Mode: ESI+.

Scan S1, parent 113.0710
54.0342 ... 126 [C3H4N+ (C2H5NO lost)], 69.0336 ... 113 [C4H5O+ (CH4N2 lost)], 70.0652 ... 182 [C4H8N+ (HNCO lost)], 71.0604 ... 67 [C3H7N2+ (C2H2O lost)], 72.0808 ... 52, 83.0604 ... 999 [C4H7N2+ (CH2O lost)], 95.0604 ... 60 [C5H7N2+ (H2O lost)], 96.0808 ... 162, 97.0761 ... 66, 113.0710 ... 104 [C5H9N2O+ (precursor)]
-> Ion C5H9N2O+, likely [M+H]+ of C5H8N2O; structure open. Estimated probability 0.76. Retention time: 11.8 min.

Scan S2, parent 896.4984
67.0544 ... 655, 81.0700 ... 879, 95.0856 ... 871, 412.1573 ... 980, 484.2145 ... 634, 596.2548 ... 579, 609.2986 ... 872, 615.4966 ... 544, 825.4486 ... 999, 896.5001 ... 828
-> Fragments with one fitting formula: 95.0856 C7H11+, 81.0700 C6H9+, 67.0544 C5H7+. Retention time: 11.8 min.

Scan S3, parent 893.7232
67.0544 ... 558 [C5H7+], 81.0699 ... 769 [C6H9+], 83.0856 ... 285 [C6H11+], 93.0699 ... 342 [C7H9+], 95.0856 ... 618 [C7H11+], 109.1013 ... 440 [C8H13+], 277.2164 ... 467 [C18H29O2+], 601.5183 ... 444, 613.4817 ... 790, 893.7168 ... 999 [C55H98NaO7+ (precursor)]
-> Ion formula probably C55H98NaO7+. Retention time: 11.8 min.

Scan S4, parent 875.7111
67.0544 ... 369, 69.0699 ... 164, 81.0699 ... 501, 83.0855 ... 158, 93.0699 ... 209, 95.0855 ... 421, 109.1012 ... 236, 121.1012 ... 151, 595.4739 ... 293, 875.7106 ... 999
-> Fragments with one fitting formula: 121.1012 C9H13+, 109.1012 C8H13+, 95.0855 C7H11+, 93.0699 C7H9+, 83.0855 C6H11+, 81.0699 C6H9+, 69.0699 C5H9+, 67.0544 C5H7+. Retention time: 11.8 min.

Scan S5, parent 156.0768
58.0654 ... 308 [C3H8N+ (C3H2N2O2 lost)], 69.0449 ... 346 [C3H5N2+ (C3H5NO2 lost)], 69.0700 ... 183 [C5H9+ (CHN3O2 lost)], 97.0761 ... 204 [C5H9N2+ (CHNO2 lost)], 98.0476 ... 322, 110.0714 ... 999 [C5H8N3+ (CH2O2 lost)], 114.0914 ... 674, 114.1027 ... 214, 116.1070 ... 190, 139.0744 ... 295 [C6H9N3O+•]
-> [M+H]+ of C6H9N3O2; best candidate, uncertain: histidine, NC(Cc1c[nH]cn1)C(=O)O. Estimated probability 0.58. Retention time: 11.9 min.
Chance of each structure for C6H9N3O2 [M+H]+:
histidine, NC(Cc1c[nH]cn1)C(=O)O (58%)
not listed (42%)

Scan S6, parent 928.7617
67.0544 ... 768 [C5H7+], 69.0700 ... 311 [C5H9+], 81.0700 ... 999 [C6H9+], 83.0856 ... 345 [C6H11+], 93.0700 ... 469 [C7H9+], 95.0855 ... 887 [C7H11+], 107.0854 ... 327 [C8H11+], 109.1013 ... 468 [C8H13+], 121.1012 ... 372 [C9H13+], 875.7120 ... 545 [C57H95O6+ (2 H2O + NH3 lost)]
-> Ion formula probably C57H102NO8+. Retention time: 11.9 min.

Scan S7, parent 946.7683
67.0544 ... 840 [C5H7+], 81.0699 ... 999 [C6H9+], 93.0699 ... 459 [C7H9+], 95.0855 ... 814 [C7H11+], 107.0855 ... 326 [C8H11+], 109.1012 ... 706 [C8H13+], 491.3728 ... 552 [C30H51O5+], 531.4045 ... 473 [C33H55O5+], 599.5031 ... 687 [C39H67O4+], 613.4817 ... 398 [C39H65O5+]
-> Ion formula probably C57H104NO9+. Retention time: 11.9 min.

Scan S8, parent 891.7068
67.0544 ... 694 [C5H7+], 81.0699 ... 934 [C6H9+], 93.0699 ... 781 [C7H9+], 95.0855 ... 909 [C7H11+], 107.0855 ... 599 [C8H11+], 261.2214 ... 731 [C18H29O+], 277.2163 ... 928 [C18H29O2+], 611.4662 ... 779, 613.4816 ... 830, 891.7031 ... 999 [C55H96NaO7+ (precursor)]
-> Ion formula probably C55H96NaO7+. This ion alone may not settle the call. Estimated probability 0.70. Retention time: 11.9 min.

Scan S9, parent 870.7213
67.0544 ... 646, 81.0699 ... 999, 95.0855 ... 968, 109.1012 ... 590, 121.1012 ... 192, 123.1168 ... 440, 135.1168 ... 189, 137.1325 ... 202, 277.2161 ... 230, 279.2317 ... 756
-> Fragments with one fitting formula: 137.1325 C10H17+, 135.1168 C10H15+, 123.1168 C9H15+, 121.1012 C9H13+, 109.1012 C8H13+, 95.0855 C7H11+, 81.0699 C6H9+, 67.0544 C5H7+. Retention time: 12.0 min.

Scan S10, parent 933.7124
67.0544 ... 214 [C5H7+], 69.0700 ... 126 [C5H9+], 81.0699 ... 286 [C6H9+], 83.0855 ... 133 [C6H11+], 93.0699 ... 129 [C7H9+], 95.0856 ... 292 [C7H11+], 109.1012 ... 173 [C8H13+], 121.1012 ... 139 [C9H13+], 637.4786 ... 178 [C39H66NaO5+], 933.7134 ... 999 [C57H98NaO8+ (precursor)]
-> Ion formula probably C57H98NaO8+. Retention time: 12.0 min.

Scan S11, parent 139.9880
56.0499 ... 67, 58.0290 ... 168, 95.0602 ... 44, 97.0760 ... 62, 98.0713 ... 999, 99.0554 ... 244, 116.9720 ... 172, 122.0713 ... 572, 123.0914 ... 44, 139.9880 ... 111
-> No confident match or formula. Retention time: 12.0 min.

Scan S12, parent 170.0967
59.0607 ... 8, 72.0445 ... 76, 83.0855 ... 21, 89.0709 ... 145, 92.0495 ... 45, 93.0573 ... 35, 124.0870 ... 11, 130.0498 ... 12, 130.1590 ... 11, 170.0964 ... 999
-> Ion formula C12H12N+; adduct and structure open. Retention time: 12.0 min.

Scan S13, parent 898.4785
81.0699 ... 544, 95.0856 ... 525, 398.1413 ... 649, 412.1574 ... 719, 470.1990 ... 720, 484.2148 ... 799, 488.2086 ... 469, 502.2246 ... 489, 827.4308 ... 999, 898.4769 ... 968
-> Fragments with one fitting formula: 95.0856 C7H11+, 81.0699 C6H9+. Retention time: 12.0 min.

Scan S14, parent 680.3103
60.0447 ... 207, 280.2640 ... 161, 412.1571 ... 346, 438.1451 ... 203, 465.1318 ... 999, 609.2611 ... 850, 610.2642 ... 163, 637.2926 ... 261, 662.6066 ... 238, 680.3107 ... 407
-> Fragments with one fitting formula: 60.0447 C2H6NO+. Retention time: 12.0 min.

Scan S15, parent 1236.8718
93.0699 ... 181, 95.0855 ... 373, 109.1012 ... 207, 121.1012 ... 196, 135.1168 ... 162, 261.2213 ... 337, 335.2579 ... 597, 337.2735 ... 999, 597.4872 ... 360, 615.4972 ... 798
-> Fragments with one fitting formula: 135.1168 C10H15+, 121.1012 C9H13+, 109.1012 C8H13+, 95.0855 C7H11+, 93.0699 C7H9+. Retention time: 12.0 min.

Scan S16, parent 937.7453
81.0699 ... 82 [C6H9+], 95.0855 ... 85 [C7H11+], 313.2737 ... 84 [C19H37O3+], 335.2191 ... 123 [C18H32NaO4+], 339.2505 ... 60 [C18H36NaO4+], 339.2899 ... 73 [C21H39O3+], 655.4891 ... 146 [C39H68NaO6+], 656.4931 ... 59, 657.5054 ... 101 [C39H70NaO6+], 937.7443 ... 999 [C57H102NaO8+ (precursor)]
-> Ion formula probably C57H102NaO8+. Retention time: 12.0 min.

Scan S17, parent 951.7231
67.0543 ... 64 [C5H7+], 81.0699 ... 77 [C6H9+], 93.0699 ... 26 [C7H9+], 95.0855 ... 59 [C7H11+], 109.1012 ... 39 [C8H13+], 335.2190 ... 30 [C18H32NaO4+], 353.2295 ... 257 [C18H34NaO5+], 671.4848 ... 271 [C39H68NaO7+], 672.4882 ... 57, 951.7236 ... 999 [C57H100NaO9+ (precursor)]
-> Ion formula probably C57H100NaO9+. Retention time: 12.1 min.

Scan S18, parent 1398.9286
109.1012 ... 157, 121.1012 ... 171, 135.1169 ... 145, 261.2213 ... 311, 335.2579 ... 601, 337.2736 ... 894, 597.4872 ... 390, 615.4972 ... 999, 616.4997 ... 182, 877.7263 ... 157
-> Fragments with one fitting formula: 135.1169 C10H15+, 121.1012 C9H13+, 109.1012 C8H13+. Retention time: 12.1 min.

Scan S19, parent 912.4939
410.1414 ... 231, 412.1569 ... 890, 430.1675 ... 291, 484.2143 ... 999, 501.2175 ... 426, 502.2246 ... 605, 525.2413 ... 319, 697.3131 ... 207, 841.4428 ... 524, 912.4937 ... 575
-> Unassigned. Retention time: 12.1 min.

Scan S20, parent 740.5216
67.0544 ... 397 [C5H7+], 69.0700 ... 139 [C5H9+], 81.0699 ... 514 [C6H9+], 93.0699 ... 140 [C7H9+], 95.0856 ... 432 [C7H11+], 109.1012 ... 209 [C8H13+], 120.9661 ... 211, 306.2791 ... 269 [C20H36NO+], 599.5032 ... 999, 600.5067 ... 289
-> Probably PE 34:1, C39H76NO8P, as [M+Na]+. This ion alone may not settle the call. Estimated probability 0.77. Retention time: 12.1 min.

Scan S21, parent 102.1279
57.0702 ... 21 [C4H9+ (C2H7N lost)], 58.0654 ... 45 [C3H8N+ (C3H8 lost)], 59.0607 ... 129, 60.0558 ... 52, 60.0640 ... 13, 72.0808 ... 18 [C4H10N+ (C2H6 lost)], 74.0965 ... 120 [C4H12N+ (C2H4 lost)], 84.0808 ... 11, 86.0349 ... 8, 102.1278 ... 999 [C6H16N+ (precursor)]
-> Ion formula C6H16N+; adduct and structure open. Class: Organonitrogen compounds. Estimated probability 1.00. Retention time: 12.1 min.

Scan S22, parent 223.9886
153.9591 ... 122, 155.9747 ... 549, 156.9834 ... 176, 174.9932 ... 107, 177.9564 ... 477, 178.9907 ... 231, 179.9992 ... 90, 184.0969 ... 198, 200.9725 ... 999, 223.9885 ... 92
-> Reads as inorganic or metal-containing ion. Estimated probability 0.80. Retention time: 12.1 min.

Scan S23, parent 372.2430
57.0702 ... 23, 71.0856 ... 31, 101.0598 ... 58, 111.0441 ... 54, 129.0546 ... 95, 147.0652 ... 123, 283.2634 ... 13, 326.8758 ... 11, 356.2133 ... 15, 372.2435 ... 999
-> Fragments with one fitting formula: 147.0652 C6H11O4+, 129.0546 C6H9O3+, 111.0441 C6H7O2+, 101.0598 C5H9O2+, 71.0856 C5H11+, 57.0702 C4H9+. Retention time: 12.1 min.

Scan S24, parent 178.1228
58.0655 ... 151 [C3H8N+ (C8H8O lost)], 91.0542 ... 74 [C7H7+ (C4H9NO lost)], 119.0492 ... 333 [C8H7O+ (C3H9N lost)], 136.0760 ... 92 [C8H10NO+ (C3H6 lost)], 138.0553 ... 39, 150.0915 ... 40 [C9H12NO+ (C2H4 lost)], 155.9747 ... 160, 160.0392 ... 66, 160.0757 ... 40, 178.1227 ... 999 [C11H16NO+ (precursor)]
-> Ion C11H16NO+, likely [M+H]+ of C11H15NO; structure open. Estimated probability 0.84. Retention time: 12.1 min.

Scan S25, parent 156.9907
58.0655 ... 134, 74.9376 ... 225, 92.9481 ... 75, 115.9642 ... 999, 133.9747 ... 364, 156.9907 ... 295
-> Reads as inorganic or metal-containing ion. Estimated probability 0.80. Retention time: 12.1 min.

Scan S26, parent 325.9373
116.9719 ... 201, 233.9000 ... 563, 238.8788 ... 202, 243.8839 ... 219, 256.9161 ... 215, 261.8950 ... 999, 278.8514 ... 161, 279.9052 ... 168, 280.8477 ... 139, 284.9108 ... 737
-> Reads as inorganic or metal-containing ion. Estimated probability 0.80. Retention time: 12.1 min.

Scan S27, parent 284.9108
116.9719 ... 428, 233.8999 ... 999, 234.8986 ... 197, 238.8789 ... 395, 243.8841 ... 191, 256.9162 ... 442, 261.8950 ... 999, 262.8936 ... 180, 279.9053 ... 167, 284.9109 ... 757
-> Reads as inorganic or metal-containing ion. Estimated probability 0.80. Retention time: 12.1 min.

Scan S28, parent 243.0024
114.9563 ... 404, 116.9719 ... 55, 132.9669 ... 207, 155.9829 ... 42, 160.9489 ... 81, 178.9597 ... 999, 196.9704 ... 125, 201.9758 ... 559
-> Reads as inorganic or metal-containing ion. Estimated probability 0.80. Retention time: 12.1 min.

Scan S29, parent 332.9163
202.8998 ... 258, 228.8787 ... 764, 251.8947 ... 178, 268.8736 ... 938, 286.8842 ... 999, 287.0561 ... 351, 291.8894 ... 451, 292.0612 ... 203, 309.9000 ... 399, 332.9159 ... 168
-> Reads as inorganic or metal-containing ion. Estimated probability 0.80. Retention time: 12.1 min.

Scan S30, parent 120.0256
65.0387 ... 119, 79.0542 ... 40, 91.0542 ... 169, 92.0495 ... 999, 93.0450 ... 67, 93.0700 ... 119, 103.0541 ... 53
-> Not annotated. Retention time: 12.1 min.

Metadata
Organism: Alternaria
Instrument: Q Exactive
Method: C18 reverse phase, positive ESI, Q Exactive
Material: fungal culture extract
Extract: ethyl acetate
Time: 3 weeks
Project: Chemical and Genetic Fungal Diversity
Accession: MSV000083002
